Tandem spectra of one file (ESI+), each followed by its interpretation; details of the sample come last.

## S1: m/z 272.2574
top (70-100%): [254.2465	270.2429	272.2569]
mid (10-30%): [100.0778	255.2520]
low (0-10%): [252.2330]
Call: C16H34NO2+; most likely C16H33NO2 as [M+H]+. No structure assigned. It comes off at 4.0 min.

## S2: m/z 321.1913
top (70-100%): [234.1166]
high (30-70%): [115.0903	190.1240 [C12H16NO+]	203.1526 [C13H19N2+]	321.1900 [precursor]]
mid (10-30%): [116.0759	136.0761 [C8H10NO+]	158.1316	172.1058 [C7H14N3O2+]	188.1098	233.1270 [C13H17N2O2+ (loss of C3H8N2O)]	235.1157	290.1482 [C15H20N3O3+ (loss of CH5N)]]
low (0-10%): [97.0786	115.0669	117.0761	126.1024 [C6H12N3+]	191.1299	204.1502 [C12H18N3+]	234.0525	251.1158 [C11H15N4O3+ (loss of C5H10)]	276.1315 [C14H18N3O3+ (loss of C2H7N)]]
Call: Tentative composition C16H25N4O3+. A better scan would help confirm this. (p = 0.72). It comes off at 2.5 min.

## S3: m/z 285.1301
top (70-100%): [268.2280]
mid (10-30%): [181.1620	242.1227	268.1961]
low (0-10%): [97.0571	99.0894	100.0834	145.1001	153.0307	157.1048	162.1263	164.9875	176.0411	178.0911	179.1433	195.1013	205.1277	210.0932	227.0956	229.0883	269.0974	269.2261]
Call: Tentative composition C14H21O6+. A better scan would help confirm this. Some main peaks are unassigned, so the spectrum may be mixed. It comes off at 3.3 min.

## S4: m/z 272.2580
top (70-100%): [254.2477 [C16H32NO+ (loss of H2O)]	272.2572 [precursor]]
mid (10-30%): [255.2490]
low (0-10%): [100.0782	246.0748	270.2409]
Call: Tentative composition C16H34NO2+. A better scan would help confirm this. (p = 0.83). It comes off at 3.9 min.

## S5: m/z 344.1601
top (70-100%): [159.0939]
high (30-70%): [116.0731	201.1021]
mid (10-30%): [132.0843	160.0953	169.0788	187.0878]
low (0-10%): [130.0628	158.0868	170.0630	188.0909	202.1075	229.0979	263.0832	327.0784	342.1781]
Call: C18H22N3O4+; most likely C18H21N3O4 as [M+H]+. No structure assigned. Some main peaks are unassigned, so the spectrum may be mixed. It comes off at 3.4 min.

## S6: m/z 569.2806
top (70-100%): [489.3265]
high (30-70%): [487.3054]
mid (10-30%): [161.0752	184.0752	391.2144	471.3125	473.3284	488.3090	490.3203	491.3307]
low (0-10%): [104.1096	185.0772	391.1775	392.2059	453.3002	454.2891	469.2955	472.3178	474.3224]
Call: Tentative composition C27H46NaO9S+. Another ion of the same compound would help confirm this. Some main peaks are unassigned, so the spectrum may be mixed. It comes off at 4.0 min.

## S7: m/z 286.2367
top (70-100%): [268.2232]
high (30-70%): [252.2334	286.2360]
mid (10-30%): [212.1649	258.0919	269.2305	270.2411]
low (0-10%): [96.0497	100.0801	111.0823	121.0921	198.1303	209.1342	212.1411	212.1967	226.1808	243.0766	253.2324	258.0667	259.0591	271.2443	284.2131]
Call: Tentative composition C16H32NO3+. A better scan would help confirm this. It comes off at 2.8 min.

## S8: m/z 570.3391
top (70-100%): [184.0752]
mid (10-30%): [104.1078 [C5H14NO+]	185.0778]
low (0-10%): [125.0024	412.2020	452.2325	489.3141 [C22H50O9P+ (loss of C4H3NO)]	552.3161]
Call: A weak lead: LPC 18:1;O3, C26H52NO10P, [M+H]+. A better scan would help confirm this. (p = 0.87). It comes off at 3.8 min.

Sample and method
Source given for the study: animalia
Instrument: maXis
Preparation in this study: Bile extracts, positive mode LC-MS/MS on a Bruker maXis instrument.
This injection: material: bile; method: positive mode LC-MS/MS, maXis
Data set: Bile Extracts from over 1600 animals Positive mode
